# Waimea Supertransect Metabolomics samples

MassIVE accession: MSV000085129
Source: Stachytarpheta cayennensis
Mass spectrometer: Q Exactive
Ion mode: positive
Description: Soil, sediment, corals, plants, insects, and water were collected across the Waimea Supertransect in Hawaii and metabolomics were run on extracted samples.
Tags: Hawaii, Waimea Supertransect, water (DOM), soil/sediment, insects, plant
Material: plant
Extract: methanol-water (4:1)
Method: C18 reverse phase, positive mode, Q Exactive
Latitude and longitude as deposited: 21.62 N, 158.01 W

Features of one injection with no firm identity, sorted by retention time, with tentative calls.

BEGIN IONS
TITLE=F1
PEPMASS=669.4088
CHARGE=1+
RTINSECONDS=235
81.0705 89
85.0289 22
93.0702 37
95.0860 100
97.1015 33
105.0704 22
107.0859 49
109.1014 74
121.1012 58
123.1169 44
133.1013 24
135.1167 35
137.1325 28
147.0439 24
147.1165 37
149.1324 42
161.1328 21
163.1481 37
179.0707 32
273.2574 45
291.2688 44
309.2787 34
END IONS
By mass alone: 163.1481 C12H19+, 161.1328 C12H17+, 149.1324 C11H17+, 147.1165 C11H15+, 137.1325 C10H17+, 135.1167 C10H15+, 133.1013 C10H13+, 123.1169 C9H15+, 121.1012 C9H13+, 109.1014 C8H13+, 107.0859 C8H11+, 105.0704 C8H9+, 97.1015 C7H13+, 95.0860 C7H11+, 93.0702 C7H9+, 85.0289 C4H5O2+. No confident formula. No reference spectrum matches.

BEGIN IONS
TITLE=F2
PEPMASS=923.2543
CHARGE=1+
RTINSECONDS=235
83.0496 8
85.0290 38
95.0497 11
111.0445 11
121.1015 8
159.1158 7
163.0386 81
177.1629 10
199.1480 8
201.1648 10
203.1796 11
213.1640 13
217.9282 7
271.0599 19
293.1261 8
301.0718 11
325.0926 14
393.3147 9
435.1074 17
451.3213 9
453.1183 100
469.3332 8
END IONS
By mass alone: 121.1015 C9H13+, 111.0445 C6H7O2+, 95.0497 C6H7O+, 85.0290 C4H5O2+, 83.0496 C5H7O+. No confident formula. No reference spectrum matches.

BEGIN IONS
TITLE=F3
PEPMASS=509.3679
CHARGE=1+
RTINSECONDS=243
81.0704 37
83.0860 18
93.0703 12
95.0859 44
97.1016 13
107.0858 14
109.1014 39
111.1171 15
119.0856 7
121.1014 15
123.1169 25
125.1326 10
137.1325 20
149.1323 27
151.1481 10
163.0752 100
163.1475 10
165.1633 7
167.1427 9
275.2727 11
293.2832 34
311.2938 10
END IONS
Ranked ion formulas (unconfirmed): C26H53O9+ (score 0.71, explains 87%). Top candidate: [M+H]+ of C26H52O9. Under C26H53O9+: main product ions: 275.2727 C20H35+, 167.1427 C11H19O+, 165.1633 C12H21+, 163.1475 C12H19+, 163.0752 C10H11O2+, 151.1481 C11H19+, 149.1323 C11H17+, 137.1325 C10H17+, 125.1326 C9H17+, 123.1169 C9H15+, 121.1014 C9H13+, 119.0856 C9H11+, 111.1171 C8H15+, 109.1014 C8H13+, 107.0858 C8H11+, 97.1016 C7H13+, 95.0859 C7H11+, 93.0703 C7H9+, 83.0860 C6H11+, 81.0704 C6H9+. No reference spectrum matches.

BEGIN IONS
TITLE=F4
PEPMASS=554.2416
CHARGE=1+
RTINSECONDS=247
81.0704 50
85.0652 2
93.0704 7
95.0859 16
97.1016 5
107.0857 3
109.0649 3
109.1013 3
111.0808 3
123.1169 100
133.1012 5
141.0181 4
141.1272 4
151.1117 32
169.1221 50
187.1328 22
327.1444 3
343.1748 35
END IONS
Ranked ion formulas (unconfirmed): C27H40NO9S+ (score 0.67, explains 100%). Under C27H40NO9S+: assigned ions: 343.1748 C17H27O7+, 187.1328 C10H19O3+, 169.1221 C10H17O2+, 151.1117 C10H15O+, 133.1012 C10H13+, 123.1169 C9H15+, 97.1016 C7H13+, 95.0859 C7H11+, 93.0704 C7H9+, 81.0704 C6H9+. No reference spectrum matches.

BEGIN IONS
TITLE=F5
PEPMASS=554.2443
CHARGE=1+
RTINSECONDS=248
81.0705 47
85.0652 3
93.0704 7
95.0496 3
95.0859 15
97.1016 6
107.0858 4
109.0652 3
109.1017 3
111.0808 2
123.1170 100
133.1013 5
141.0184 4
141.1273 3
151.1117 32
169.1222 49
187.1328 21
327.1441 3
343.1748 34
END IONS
Ranked ion formulas (unconfirmed): C23H40NO14+ (score 0.78, explains 98%). Top candidate: [M+NH4]+ of C23H36O14. Under C23H40NO14+: assigned ions: 343.1748 C17H27O7+, 187.1328 C10H19O3+, 169.1222 C10H17O2+, 151.1117 C10H15O+, 133.1013 C10H13+, 123.1170 C9H15+, 97.1016 C7H13+, 95.0859 C7H11+, 93.0704 C7H9+, 81.0705 C6H9+. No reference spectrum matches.

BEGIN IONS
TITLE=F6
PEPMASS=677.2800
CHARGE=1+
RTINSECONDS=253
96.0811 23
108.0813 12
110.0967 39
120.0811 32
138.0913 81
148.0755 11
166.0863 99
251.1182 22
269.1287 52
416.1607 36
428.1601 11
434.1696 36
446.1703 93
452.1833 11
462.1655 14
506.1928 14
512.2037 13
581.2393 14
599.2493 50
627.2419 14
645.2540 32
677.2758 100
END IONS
Mass differences fit CH4O to 645.2540. By mass alone: 148.0755 C9H10NO+, 138.0913 C8H12NO+, 120.0811 C8H10N+, 110.0967 C7H12N+, 108.0813 C7H10N+, 96.0811 C6H10N+. Possible markers: 120.0811 (phenylalanine immonium). No confident formula. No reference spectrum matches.

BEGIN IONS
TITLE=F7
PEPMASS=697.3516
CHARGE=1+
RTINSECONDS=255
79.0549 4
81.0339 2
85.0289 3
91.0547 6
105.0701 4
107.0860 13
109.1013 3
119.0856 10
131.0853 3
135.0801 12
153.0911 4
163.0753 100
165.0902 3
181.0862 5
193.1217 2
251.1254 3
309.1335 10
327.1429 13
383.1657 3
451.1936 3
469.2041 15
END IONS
By mass alone: 135.0801 C9H11O+, 119.0856 C9H11+, 107.0860 C8H11+, 91.0547 C7H7+. No confident formula. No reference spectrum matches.

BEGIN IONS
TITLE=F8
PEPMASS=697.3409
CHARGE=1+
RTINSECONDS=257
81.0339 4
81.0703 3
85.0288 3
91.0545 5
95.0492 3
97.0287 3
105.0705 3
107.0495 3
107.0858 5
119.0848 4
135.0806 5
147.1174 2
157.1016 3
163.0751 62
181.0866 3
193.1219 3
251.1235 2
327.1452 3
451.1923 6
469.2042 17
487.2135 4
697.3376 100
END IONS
Tentatively the lipid MGDG 24:4;O4 (C33H54O14, [M+Na]+). This ion alone may not settle the call. Confidence 0.57.
Peaks: 81.0339 C5H5O+; 81.0703 C6H9+; 85.0288 C4H5O2+; 91.0545 C7H7+; 95.0492 C6H7O+; 97.0287 C5H5O2+; 105.0705 C8H9+; 107.0495 C7H7O+; 107.0858 C8H11+; 119.0848 C9H11+; 135.0806 C9H11O+; 157.1016 C12H13+; 163.0751 C10H11O2+; 181.0866 C10H13O3+; 193.1219 C12H17O2+; 469.2042 C21H34NaO10+; 697.3376 precursor
